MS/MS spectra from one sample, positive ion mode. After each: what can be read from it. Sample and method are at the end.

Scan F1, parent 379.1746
107.0857 30 C8H11+
109.0652 28 C7H9O+
119.0858 29 C9H11+
121.1013 26 C9H13+
123.0804 29 C8H11O+
135.0805 35
147.0804 26 C10H11O+
149.0957 32 C10H13O+
151.0752 27 C9H11O2+
157.1008 30 C12H13+
159.1167 30 C12H15+
161.0959 25 C11H13O+
171.1168 33 C13H15+
173.0961 25 C12H13O+
175.1118 31 C12H15O+
189.0909 29 C12H13O2+
199.1116 33 C14H15O+
203.1068 27 C13H15O2+
213.1276 28 C15H17O+
227.1076 25 C15H15O2+
227.1426 35 C16H19O+
229.1223 25 C15H17O2+
231.1373 33
255.1380 45 C17H19O2+
269.1535 40 C18H21O2+
273.1483 45 C17H21O3+
287.1640 33 C18H23O3+ loss of C2H4O4
297.1480 52
301.1429 27
315.1589 80 C19H23O4+ loss of CH2O2 + H2O
333.1697 49 C19H25O5+ loss of CH2O2
343.1537 62 C20H23O5+ loss of 2 H2O
344.1536 31
361.1641 90
362.1646 25
379.1745 100 precursor
Interpretation: C20H27O7+; most likely C20H26O7 as [M+H]+. No structure assigned. Observed at 6.2 min.

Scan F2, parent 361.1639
119.0857 11 C9H11+
133.1013 10 C10H13+
135.0806 12
149.0960 9 C10H13O+
157.1011 12 C12H13+
161.0962 11 C11H13O+
169.0973 34
171.1168 10 C13H15+
173.0961 10 C12H13O+
185.0962 10 C13H13O+
187.1113 10 C13H15O+
199.1116 10 C14H15O+
211.1121 11 C15H15O+
213.1272 11 C15H17O+
223.1481 9 C17H19+
227.1070 11 C15H15O2+
227.1424 13
237.1270 12 C17H17O+
241.1219 11 C16H17O2+
251.1430 13 C18H19O+
255.1021 9 C16H15O3+
255.1378 19 C17H19O2+
269.1537 19 C18H21O2+ loss of C2H4O4
273.1487 11 C17H21O3+ loss of C3H4O3
279.1379 12 C19H19O2+ loss of CH6O4
283.1329 14 C18H19O3+ loss of C2H6O3
287.1644 9 C18H23O3+ loss of C2H2O3
297.1483 33 C19H21O3+ loss of CH2O2 + H2O
301.1436 14 C18H21O4+ loss of C2H4O2
315.1591 42 C19H23O4+ loss of CH2O2
325.1435 26 C20H21O4+ loss of 2 H2O
325.1797 9
343.1167 10
343.1541 54 C20H23O5+ loss of H2O
343.1914 10
361.1638 100 precursor
Interpretation: C20H25O6+; most likely C20H24O6 as [M+H]+. No structure assigned. Observed at 6.1 min.

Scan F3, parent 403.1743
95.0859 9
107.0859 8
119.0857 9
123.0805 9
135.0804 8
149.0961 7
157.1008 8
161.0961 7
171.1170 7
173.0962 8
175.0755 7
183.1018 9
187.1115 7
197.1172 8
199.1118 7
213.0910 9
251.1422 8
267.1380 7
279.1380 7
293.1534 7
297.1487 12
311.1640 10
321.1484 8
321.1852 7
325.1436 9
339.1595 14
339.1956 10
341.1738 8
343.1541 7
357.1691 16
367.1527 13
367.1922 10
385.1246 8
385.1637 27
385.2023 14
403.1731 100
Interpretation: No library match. Formula: undetermined. Losses from the precursor: CH2O2 to 357.1691, C2H4O2 to 343.1541, CH2O2 + H2O to 339.1595. Small ions: 171.1170 C13H15+, 161.0961 C11H13O+, 149.0961 C10H13O+, 123.0805 C8H11O+, 119.0857 C9H11+, 107.0859 C8H11+, 95.0859 C7H11+. Observed at 6.2 min.

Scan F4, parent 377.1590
107.0856 23 C8H11+
109.0653 21 C7H9O+
119.0856 23 C9H11+
133.1012 21 C10H13+
145.1010 23 C11H13+
149.0960 22 C10H13O+
157.1010 21 C12H13+
161.0960 22 C11H13O+
171.1168 21 C13H15+
173.0958 25 C12H13O+
189.0912 21 C12H13O2+
203.1063 29 C13H15O2+
215.1069 23 C14H15O2+
225.1270 23 C16H17O+
229.1221 92 C15H17O2+
230.1300 27 C15H18O2+•
233.1166 25
243.1376 40 C16H19O2+
257.1534 42 C17H21O2+
267.1380 33 C18H19O2+
271.1328 33 C17H19O3+
271.1646 25
285.1482 56 C18H21O3+ loss of C2H4O4
295.1327 21 C19H19O3+ loss of CH6O4
295.1691 23
299.1636 21
303.1588 41 C18H23O4+ loss of C2H2O3
313.1427 48
313.1792 42
331.1533 45
331.1900 25
341.1370 31
341.1751 49
359.1472 77
359.1854 91
377.1562 100 precursor
Interpretation: C20H25O7+; most likely C20H24O7 as [M+H]+. No structure assigned. Observed at 6.3 min.

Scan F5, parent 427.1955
97.0653 71 C6H9O+
99.0445 51 C5H7O2+
107.0858 37 C8H11+
109.0651 39 C7H9O+
115.0755 68 C6H11O2+
119.0854 36 C9H11+
121.1012 53 C9H13+
123.0807 39 C8H11O+
125.0599 41 C7H9O2+
133.1011 51 C10H13+
135.0807 59
137.0962 51 C9H13O+
141.0544 40 C7H9O3+
147.1169 41 C11H15+
151.0753 36 C9H11O2+
153.0908 35 C9H13O2+
159.1169 49 C12H15+
161.0963 38 C11H13O+
173.0957 46 C12H13O+
175.1116 54 C12H15O+
177.1269 60 C12H17O+
179.1064 68 C11H15O2+
187.1115 43 C13H15O+
193.1225 64 C12H17O2+
201.1266 38
203.1065 45 C13H15O2+
215.1064 38 C14H15O2+
231.1012 36 C14H15O3+
249.1105 66
257.1539 44 C17H21O2+
303.1602 51 C18H23O4+
346.1728 41
349.1658 100 C19H25O6+ loss of C2H6O3
374.1671 47
392.1779 65
409.1604 52
Interpretation: C21H31O9+; most likely C21H30O9 as [M+H]+. No structure assigned. Observed at 6.1 min.

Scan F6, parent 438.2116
95.0860 14 C7H11+
107.0858 13 C8H11+
109.0651 14 C7H9O+
119.0856 13 C9H11+
123.0805 15 C8H11O+
145.1013 14 C11H13+
161.0956 13 C11H13O+
173.0955 14 C12H13O+
201.1280 13 C14H17O+
241.1226 13 C16H17O2+
255.1380 14 C17H19O2+
269.1536 17 C18H21O2+
283.1331 14
293.1540 14 C20H21O2+
297.1488 18 C19H21O3+
311.1639 22 C20H23O3+
315.1590 20 C19H23O4+
329.1745 16 C20H25O4+
339.1588 32 C21H23O4+ loss of CH9NO4
339.1954 14
341.1762 16 C21H25O4+ loss of CH7NO4
343.1539 17 C20H23O5+ loss of C2H9NO3
357.1316 21
357.1695 56 C21H25O5+ loss of CH7NO3
357.2064 16
361.1648 18 C20H25O6+ loss of C2H7NO2
367.1515 15
375.1371 19
375.1815 47 C21H27O6+ loss of CH5NO2
385.1636 51
385.2023 29
403.1347 19
403.1746 100
403.2121 15
421.1412 15
421.1890 63
Interpretation: C22H32NO8+; most likely C22H28O8 as [M+NH4]+. No structure assigned. Observed at 6.2 min.

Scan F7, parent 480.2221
85.0654 32 C5H9O+
93.0704 23 C7H9+
95.0861 23 C7H11+
105.0703 19 C8H9+
107.0859 18 C8H11+
109.0652 20 C7H9O+
117.0912 33 C6H13O2+
119.0858 28 C9H11+
123.0805 26 C8H11O+
133.1016 24 C10H13+
135.0806 26
145.1014 20 C11H13+
149.0965 19 C10H13O+
157.1012 17 C12H13+
159.1167 22 C12H15+
161.0960 24 C11H13O+
171.1170 18 C13H15+
173.0961 19 C12H13O+
175.0751 21 C11H11O2+
177.0913 18 C11H13O2+
191.1062 20 C12H15O2+
335.1640 20 C22H23O3+
353.1742 25
371.1853 30 C22H27O5+
381.1659 30
381.2120 22
399.1789 55
399.2195 22
409.1626 22
409.2096 29 C21H31NO7+•
417.1899 36
427.1664 49
427.2251 37
445.1824 100
463.1990 55
480.2217 18 precursor
Interpretation: The ion is C24H34NO9+. Observed at 6.3 min.

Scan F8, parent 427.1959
97.0653 13 C6H9O+
99.0444 30 C5H7O2+
135.0802 15
137.0959 10 C9H13O+
139.0755 9 C8H11O2+
159.1168 9 C12H15+
163.1117 10 C11H15O+
173.0961 9 C12H13O+
175.1115 10 C12H15O+
179.1066 24 C11H15O2+
187.1116 13 C13H15O+
191.1062 11 C12H15O2+
203.1067 9 C13H15O2+
205.1216 10
207.1011 16 C12H15O3+
209.1335 9 C16H17+
215.1066 9 C14H15O2+
225.1080 12
225.1320 9
227.1427 9 C16H19O+
229.1220 10 C15H17O2+
231.1003 11
231.1372 9
233.1159 9
239.1428 9
245.1167 26
249.1110 13
257.1534 18 C17H21O2+
275.1645 12 C17H23O3+
285.1482 27 C18H21O3+
303.1597 33 C18H23O4+
321.1711 26 C18H25O5+
331.1541 17 C19H23O5+ loss of C2H8O4
346.1724 9
349.1643 100 C19H25O6+ loss of C2H6O3
392.1794 15
Interpretation: C21H31O9+; most likely C21H30O9 as [M+H]+. No structure assigned. Observed at 5.9 min.

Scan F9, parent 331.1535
119.0857 14 C9H11+
133.1011 16 C10H13+
137.0597 16 C8H9O2+
137.0959 17 C9H13O+
145.1010 17 C11H13+
149.0962 27 C10H13O+
157.1012 19 C12H13+
159.1168 28 C12H15+
161.0960 21 C11H13O+
163.1116 71 C11H15O+
171.1167 15 C13H15+
173.0961 20 C12H13O+
183.1167 17 C14H15+
185.0962 14 C13H13O+
187.1116 24 C13H15O+
197.1322 18 C15H17+
199.1117 23 C14H15O+
211.1119 20 C15H15O+
211.1478 22 C16H19+
215.1069 15 C14H15O2+
221.1324 23 C17H17+
223.1478 14 C17H19+
225.1272 40 C16H17O+
227.1068 14 C15H15O2+
239.1428 87 C17H19O+ loss of C2H4O4
241.1584 28 C17H21O+ loss of C2H2O4
243.1376 22 C16H19O2+ loss of C3H4O3
249.1277 15 C18H17O+ loss of CH6O4
257.1535 28 C17H21O2+ loss of C2H2O3
267.1377 70 C18H19O2+ loss of CH2O2 + H2O
271.1331 17 C17H19O3+ loss of C2H4O2
285.1484 100 C18H21O3+ loss of CH2O2
295.1331 14 C19H19O3+ loss of 2 H2O
313.1436 59 C19H21O4+ loss of H2O
313.1804 16
331.1540 99 precursor
Interpretation: C19H23O5+; most likely C19H22O5 as [M+H]+. No structure assigned. Observed at 6.0 min.

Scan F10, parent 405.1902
93.0703 13 C7H9+
95.0860 15 C7H11+
107.0857 14 C8H11+
109.0649 16 C7H9O+
109.1013 12 C8H13+
119.0857 14 C9H11+
121.1013 13 C9H13+
123.0807 18 C8H11O+
133.1011 13 C10H13+
135.0805 16
145.1011 19 C11H13+
147.0802 12 C10H11O+
149.0962 14 C10H13O+
161.0958 13 C11H13O+
171.1167 18 C13H15+
173.0962 19 C12H13O+
175.1111 13
211.1119 12 C15H15O+
227.1071 13 C15H15O2+
255.1374 13
281.1532 22
295.1685 17
299.1636 19
313.1790 15
323.1640 19 C21H23O3+ loss of CH6O4
327.1585 16
341.1367 16
341.1744 31 C21H25O4+ loss of CH2O2 + H2O
345.1697 16 C20H25O5+ loss of C2H4O2
359.1417 14
359.1874 25
369.1691 31
369.2074 14
387.1400 19
387.1811 70 C22H27O6+ loss of H2O
405.1894 100 precursor
Interpretation: C22H29O7+; most likely C22H28O7 as [M+H]+. No structure assigned. Observed at 6.3 min.

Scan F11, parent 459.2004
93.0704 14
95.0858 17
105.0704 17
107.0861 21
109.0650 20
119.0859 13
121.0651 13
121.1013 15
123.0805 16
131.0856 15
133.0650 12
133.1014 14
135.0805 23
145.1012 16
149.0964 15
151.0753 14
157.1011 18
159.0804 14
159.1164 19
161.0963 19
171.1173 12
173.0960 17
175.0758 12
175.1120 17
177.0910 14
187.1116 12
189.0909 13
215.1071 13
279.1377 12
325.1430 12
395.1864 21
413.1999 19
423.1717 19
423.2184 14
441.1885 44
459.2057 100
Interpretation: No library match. Formula: undetermined. Losses from the precursor: CH2O2 + H2O to 395.1864, C6H12O6 to 279.1377. Small ions: 173.0960 C12H13O+, 171.1173 C13H15+, 159.0804 C11H11O+, 157.1011 C12H13+, 149.0964 C10H13O+, 145.1012 C11H13+, 133.1014 C10H13+, 131.0856 C10H11+, 123.0805 C8H11O+, 121.1013 C9H13+, 121.0651 C8H9O+, 119.0859 C9H11+, 109.0650 C7H9O+, 107.0861 C8H11+, 105.0704 C8H9+, 95.0858 C7H11+, 93.0704 C7H9+. Observed at 6.2 min.

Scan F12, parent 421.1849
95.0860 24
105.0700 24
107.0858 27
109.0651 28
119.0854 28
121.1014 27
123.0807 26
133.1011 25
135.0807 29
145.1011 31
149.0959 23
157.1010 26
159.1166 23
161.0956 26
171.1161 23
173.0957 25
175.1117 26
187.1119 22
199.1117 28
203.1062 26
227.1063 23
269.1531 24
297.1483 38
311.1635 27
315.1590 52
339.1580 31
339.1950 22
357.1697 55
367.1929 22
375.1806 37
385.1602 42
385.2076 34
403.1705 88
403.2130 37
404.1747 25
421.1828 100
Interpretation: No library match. Formula: undetermined. Losses from the precursor: CH2O2 to 375.1806, CH2O2 + H2O to 357.1697. Small ions: 149.0959 C10H13O+, 145.1011 C11H13+, 133.1011 C10H13+, 123.0807 C8H11O+, 121.1014 C9H13+, 119.0854 C9H11+, 109.0651 C7H9O+, 107.0858 C8H11+, 105.0700 C8H9+, 95.0860 C7H11+. Observed at 6.2 min.

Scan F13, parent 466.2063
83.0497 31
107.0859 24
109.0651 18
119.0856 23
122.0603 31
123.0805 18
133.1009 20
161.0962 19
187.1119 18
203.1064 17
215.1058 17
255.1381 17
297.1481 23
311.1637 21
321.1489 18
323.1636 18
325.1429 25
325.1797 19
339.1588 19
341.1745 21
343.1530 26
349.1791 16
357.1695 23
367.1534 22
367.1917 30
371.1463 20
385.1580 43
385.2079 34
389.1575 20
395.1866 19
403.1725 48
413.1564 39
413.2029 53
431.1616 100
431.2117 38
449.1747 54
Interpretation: The ion is C23H32NO9+. Observed at 6.1 min.

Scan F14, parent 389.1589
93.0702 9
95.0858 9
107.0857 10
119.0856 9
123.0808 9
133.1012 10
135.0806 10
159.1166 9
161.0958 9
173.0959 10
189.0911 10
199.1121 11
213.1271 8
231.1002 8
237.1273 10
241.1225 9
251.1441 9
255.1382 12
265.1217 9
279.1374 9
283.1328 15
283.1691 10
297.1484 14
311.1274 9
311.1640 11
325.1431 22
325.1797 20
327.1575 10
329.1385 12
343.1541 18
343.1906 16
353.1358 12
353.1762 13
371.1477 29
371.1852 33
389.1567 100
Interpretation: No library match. Formula: undetermined. Losses from the precursor: CH2O2 to 343.1541, C2H4O2 to 329.1385, CH2O2 + H2O to 325.1431, C6H8O6 to 213.1271. Small ions: 133.1012 C10H13+, 123.0808 C8H11O+, 119.0856 C9H11+, 107.0857 C8H11+, 95.0858 C7H11+, 93.0702 C7H9+. Observed at 6.1 min.

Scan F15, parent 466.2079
83.0496 92 C5H7O+
94.0655 8 C6H8N+
107.0494 4
122.0601 100 C7H8NO+
122.0962 6 C8H12N+
124.0755 2
125.0597 2
137.0596 5 C8H9O2+
140.0706 3
150.0912 39 C9H12NO+
168.1017 19 C9H14NO2+
250.1434 25 C14H20NO3+
268.1538 8
338.1586 4
366.1906 30
384.2010 16
431.1588 3
Interpretation: Ion formula probably C23H32NO9+. This scan alone may not settle the call. Observed at 6.3 min.

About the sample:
Source given for the study: environmental samples
Acquired on: Q Exactive
Preparation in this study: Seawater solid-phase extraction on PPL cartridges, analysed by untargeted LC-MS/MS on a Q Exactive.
Material: coastal sea water DOM
Extract: PPL solid-phase extraction
Dataset: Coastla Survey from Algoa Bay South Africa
